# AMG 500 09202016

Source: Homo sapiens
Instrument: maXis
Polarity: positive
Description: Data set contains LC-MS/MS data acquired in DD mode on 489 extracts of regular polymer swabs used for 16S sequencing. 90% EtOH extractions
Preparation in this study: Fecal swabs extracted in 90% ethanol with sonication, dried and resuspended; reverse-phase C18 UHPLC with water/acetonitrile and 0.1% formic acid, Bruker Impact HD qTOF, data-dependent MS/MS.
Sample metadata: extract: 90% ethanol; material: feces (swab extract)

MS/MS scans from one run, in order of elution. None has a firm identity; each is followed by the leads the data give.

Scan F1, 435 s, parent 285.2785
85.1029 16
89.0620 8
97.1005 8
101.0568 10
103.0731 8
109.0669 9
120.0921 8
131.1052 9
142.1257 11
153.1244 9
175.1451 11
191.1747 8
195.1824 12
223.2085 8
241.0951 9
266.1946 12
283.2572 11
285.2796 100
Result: Ion C18H37O2+, likely [M+H]+ of C18H36O2; structure open.

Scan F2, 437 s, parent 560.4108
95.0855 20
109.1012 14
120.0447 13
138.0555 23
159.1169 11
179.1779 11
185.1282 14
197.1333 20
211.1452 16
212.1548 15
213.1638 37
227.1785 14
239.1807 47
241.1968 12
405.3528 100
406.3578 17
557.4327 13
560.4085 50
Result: Small ions: 159.1169 C12H15+, 138.0555 C7H8NO2+, 109.1012 C8H13+, 95.0855 C7H11+. Formula: undetermined. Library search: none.

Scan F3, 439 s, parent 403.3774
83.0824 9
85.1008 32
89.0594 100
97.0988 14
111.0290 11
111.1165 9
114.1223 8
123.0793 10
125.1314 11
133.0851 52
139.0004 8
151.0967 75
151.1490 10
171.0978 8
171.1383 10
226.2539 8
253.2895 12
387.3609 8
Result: Fragments: 253.2895 C18H37+, 151.0967 C6H15O4+, 85.1008 C6H13+. [M+H]+ of C24H50O4; a weak lead is 2-[2-(2-octadecoxyethoxy)ethoxy]ethanol, CCCCCCCCCCCCCCCCCCOCCOCCOCCO or something close to it.
Chance of each structure for C24H50O4 [M+H]+: 2-[2-(2-octadecoxyethoxy)ethoxy]ethanol, CCCCCCCCCCCCCCCCCCOCCOCCOCCO 54%; CC(C)CCCCCCCCCCCCCCCOCCOCCOCCO (in silico) 4%; none of these 42%

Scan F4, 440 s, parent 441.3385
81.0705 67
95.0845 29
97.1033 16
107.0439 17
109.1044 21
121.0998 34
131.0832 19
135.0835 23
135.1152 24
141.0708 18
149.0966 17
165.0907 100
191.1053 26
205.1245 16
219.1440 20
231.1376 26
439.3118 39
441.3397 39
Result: Tentative composition C29H45O3+. This scan alone may not settle the call.
Chance of each structure for C29H44O3 [M+H]+: Vatiquinone, CC(C)=CCCC(C)=CCCC(C)=CCCC(C)(O)CCC1=C(C)C(=O)C(C)=C(C)C1=O 29%; none of these 71%

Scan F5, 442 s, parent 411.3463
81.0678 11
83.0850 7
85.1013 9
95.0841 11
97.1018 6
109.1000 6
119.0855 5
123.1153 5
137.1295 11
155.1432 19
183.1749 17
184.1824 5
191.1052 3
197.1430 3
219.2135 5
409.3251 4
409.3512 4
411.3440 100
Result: Fragment formulas: 183.1749 C12H23O+, 155.1432 C10H19O+, 109.1000 C8H13+, 97.1018 C7H13+, 85.1013 C6H13+, 83.0850 C6H11+. Tentative composition C25H47O4+.

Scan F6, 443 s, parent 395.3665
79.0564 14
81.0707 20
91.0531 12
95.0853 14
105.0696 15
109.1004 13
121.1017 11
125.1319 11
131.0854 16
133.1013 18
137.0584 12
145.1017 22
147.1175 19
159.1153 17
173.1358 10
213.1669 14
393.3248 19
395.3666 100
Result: Tentative composition C29H47+. Likely class: Steroids and steroid derivatives. This scan alone may not settle the call.
Chance of each structure: Ikshusterol, CCC(CCC(C)C1CCC2C3C(O)C=C4CC(O)CCC4(C)C3CCC12C)C(C)C as [M+H-2H2O]+ 15%; Stigmast-4-ene-3,6-diol, CCC(CCC(C)C1CCC2C3CC(O)C4=CC(O)CCC4(C)C3CCC12C)C(C)C as [M+H-2H2O]+ 4%; CCC(CCC(C)C1CCC2C3C=CC4=CC=CCC4(C)C3CCC12C)C(C)C as [M+H]+ 3%; none of these 78%

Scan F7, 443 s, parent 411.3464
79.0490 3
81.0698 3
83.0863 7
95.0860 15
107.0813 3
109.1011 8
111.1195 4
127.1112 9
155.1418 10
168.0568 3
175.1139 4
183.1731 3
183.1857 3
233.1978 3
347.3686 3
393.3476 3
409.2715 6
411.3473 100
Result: Fragment formulas: 155.1418 C10H19O+, 127.1112 C8H15O+, 95.0860 C7H11+. Tentative composition C25H47O4+.

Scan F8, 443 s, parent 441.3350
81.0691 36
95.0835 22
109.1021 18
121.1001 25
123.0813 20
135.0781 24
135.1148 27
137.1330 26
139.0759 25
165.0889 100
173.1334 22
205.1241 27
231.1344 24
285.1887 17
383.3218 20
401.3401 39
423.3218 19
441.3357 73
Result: Precursor loses H2O to 423.3218. Tentative composition C29H45O3+. This scan alone may not settle the call.

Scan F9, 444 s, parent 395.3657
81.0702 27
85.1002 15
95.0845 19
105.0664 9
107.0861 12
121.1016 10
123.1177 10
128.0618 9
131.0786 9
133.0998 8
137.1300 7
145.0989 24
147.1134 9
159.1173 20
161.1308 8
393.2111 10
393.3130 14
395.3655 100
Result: Tentative composition C29H47+. This scan alone may not settle the call.

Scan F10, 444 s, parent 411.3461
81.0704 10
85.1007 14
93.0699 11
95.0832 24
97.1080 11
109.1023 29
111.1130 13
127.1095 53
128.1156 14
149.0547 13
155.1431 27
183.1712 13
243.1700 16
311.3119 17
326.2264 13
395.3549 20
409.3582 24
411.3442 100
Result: Tentative composition C25H47O4+. This scan alone may not settle the call.

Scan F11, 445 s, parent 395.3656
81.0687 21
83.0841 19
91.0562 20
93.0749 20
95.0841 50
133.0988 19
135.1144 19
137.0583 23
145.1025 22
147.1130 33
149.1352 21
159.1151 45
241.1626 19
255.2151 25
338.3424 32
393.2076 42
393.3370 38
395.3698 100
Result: Formula: undetermined. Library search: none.

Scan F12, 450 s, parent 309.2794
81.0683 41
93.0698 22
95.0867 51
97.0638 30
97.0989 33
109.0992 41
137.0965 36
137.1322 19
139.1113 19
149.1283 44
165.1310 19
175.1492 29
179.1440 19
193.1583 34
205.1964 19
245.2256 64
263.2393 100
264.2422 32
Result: Ion formula C20H37O2+; adduct and structure open. This scan alone may not settle the call.

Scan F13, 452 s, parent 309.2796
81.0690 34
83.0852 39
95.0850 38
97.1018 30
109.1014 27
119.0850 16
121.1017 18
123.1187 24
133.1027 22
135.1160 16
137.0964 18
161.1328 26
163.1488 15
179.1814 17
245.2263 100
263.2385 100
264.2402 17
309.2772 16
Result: Precursor loses C2H6O to 263.2385. Fragments: 245.2263 C18H29+, 109.1014 C8H13+, 97.1018 C7H13+, 95.0850 C7H11+, 83.0852 C6H11+, 81.0690 C6H9+. Tentatively the lipid FA 18:2 ethyl ester (C20H36O2, [M+H]+).

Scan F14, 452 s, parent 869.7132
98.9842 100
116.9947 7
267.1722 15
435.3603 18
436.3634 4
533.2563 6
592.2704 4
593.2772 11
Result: [2M+H]+ of C24H51O4P; best candidate, uncertain: Tris(2-ethylhexyl)phosphate, CCCCC(CC)COP(=O)(OCC(CC)CCCC)OCC(CC)CCCC. Likely class: Organic phosphoric acids and derivatives. This ion alone may not settle the call.

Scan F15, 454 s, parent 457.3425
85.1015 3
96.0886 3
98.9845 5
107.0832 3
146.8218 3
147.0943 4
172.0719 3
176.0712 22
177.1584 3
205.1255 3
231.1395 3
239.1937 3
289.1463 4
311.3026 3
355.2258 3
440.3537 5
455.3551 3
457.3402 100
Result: Peaks explained: 355.2258 C23H31O3+, 177.1584 C8H21N2O2+, 176.0712 C10H10NO2+, 85.1015 C6H13+. Tentative composition C28H45N2O3+.

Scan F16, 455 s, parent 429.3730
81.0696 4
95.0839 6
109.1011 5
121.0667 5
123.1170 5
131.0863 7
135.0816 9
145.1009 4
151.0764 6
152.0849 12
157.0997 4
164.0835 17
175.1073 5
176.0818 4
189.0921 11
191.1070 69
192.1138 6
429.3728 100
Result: Ion formula C29H49O2+; adduct and structure open. This scan alone may not settle the call.

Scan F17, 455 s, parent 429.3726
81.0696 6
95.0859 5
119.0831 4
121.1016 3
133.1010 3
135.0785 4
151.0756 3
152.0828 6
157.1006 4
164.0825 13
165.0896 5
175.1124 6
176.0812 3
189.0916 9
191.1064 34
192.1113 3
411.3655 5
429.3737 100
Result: Ion formula C29H49O2+; adduct and structure open. This scan alone may not settle the call.

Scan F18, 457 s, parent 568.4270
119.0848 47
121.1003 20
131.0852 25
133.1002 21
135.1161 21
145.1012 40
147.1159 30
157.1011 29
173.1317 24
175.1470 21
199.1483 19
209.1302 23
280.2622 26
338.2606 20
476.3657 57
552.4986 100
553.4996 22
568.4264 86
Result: Small ions: 157.1011 C12H13+, 147.1159 C11H15+, 145.1012 C11H13+, 131.0852 C10H11+, 119.0848 C9H11+. Formula: undetermined. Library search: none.

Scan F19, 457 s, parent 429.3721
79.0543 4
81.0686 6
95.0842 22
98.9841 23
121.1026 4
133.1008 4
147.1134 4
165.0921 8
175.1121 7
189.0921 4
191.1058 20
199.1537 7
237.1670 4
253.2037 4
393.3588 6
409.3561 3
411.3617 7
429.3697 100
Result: Precursor loses H2O to 411.3617. Fragments: 191.1058 C12H15O2+, 175.1121 C12H15O+, 95.0842 C7H11+. Tentative composition C29H49O2+.

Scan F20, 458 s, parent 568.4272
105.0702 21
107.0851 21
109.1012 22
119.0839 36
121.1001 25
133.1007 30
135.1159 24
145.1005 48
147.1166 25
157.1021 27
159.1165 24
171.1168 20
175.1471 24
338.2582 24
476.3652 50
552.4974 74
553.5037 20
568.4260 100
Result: Small ions: 159.1165 C12H15+, 147.1166 C11H15+, 145.1005 C11H13+, 135.1159 C10H15+, 133.1007 C10H13+. Formula: undetermined. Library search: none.

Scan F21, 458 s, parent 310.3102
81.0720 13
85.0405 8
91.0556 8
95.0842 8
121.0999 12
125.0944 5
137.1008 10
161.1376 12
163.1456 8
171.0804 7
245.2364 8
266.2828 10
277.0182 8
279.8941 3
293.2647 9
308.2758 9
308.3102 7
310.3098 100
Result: Tentative composition C20H40NO+. This scan alone may not settle the call.

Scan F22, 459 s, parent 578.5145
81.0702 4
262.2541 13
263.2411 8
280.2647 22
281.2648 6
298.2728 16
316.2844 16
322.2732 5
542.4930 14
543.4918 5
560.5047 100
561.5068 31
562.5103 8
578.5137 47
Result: Precursor loses H2O to 560.5047, 2 H2O to 542.4930. Assigned ions: 560.5047 C36H66NO3+, 316.2844 C18H38NO3+, 298.2728 C18H36NO2+, 280.2647 C18H34NO+. Ion C36H68NO4+, likely [M+H]+ of C36H67NO4; structure open.

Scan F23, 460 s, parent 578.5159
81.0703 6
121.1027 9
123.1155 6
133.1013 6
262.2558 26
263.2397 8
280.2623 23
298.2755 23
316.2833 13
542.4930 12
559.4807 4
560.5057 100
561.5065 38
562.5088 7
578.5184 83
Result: Precursor loses H2O to 560.5057, 2 H2O to 542.4930. Ranked ion formulas (unconfirmed): C36H68NO4+ 0.89. The first would be C36H67NO4 as [M+H]+. Under C36H68NO4+: fragments: 560.5057 C36H66NO3+, 280.2623 C18H34NO+. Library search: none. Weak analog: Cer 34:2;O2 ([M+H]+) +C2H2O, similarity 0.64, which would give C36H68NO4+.

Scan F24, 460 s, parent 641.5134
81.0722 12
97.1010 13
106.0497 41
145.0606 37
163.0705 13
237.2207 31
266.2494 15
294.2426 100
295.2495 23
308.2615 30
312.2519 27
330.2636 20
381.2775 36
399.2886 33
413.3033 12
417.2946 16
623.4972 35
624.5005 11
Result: Ion C36H69N2O7+, likely [M+H]+ of C36H68N2O7; structure open.
Chance of each structure for C36H68N2O7 [M+H]+: CC(C)CCCCCCCCCCCC(=O)OC(CCCCCCCCCCC(C)C)CC(=O)NCC(=O)NC(CO)C(=O)O 13%; NAGlySer 15:0/16:0, CCCCCCCCCCCCCCC(=O)OC(CCCCCCCC)CCCCCCC(=O)NCC(=O)NC(CO)C(=O)O 11%; Topostin D (D640), CCCCCCCCCCCCCC(CC(=O)NCC(=O)NC(CO)C(=O)O)OC(=O)CCCCCCCCCCCC(C)C 9%; none of these 67%

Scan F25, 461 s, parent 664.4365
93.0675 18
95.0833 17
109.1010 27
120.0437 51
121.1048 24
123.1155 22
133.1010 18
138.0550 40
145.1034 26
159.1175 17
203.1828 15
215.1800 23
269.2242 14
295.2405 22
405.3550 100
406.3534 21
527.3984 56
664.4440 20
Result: Peaks explained: 215.1800 C16H23+, 138.0550 C7H8NO2+, 120.0437 C7H6NO+, 109.1010 C8H13+. Tentative composition C44H58NO4+.
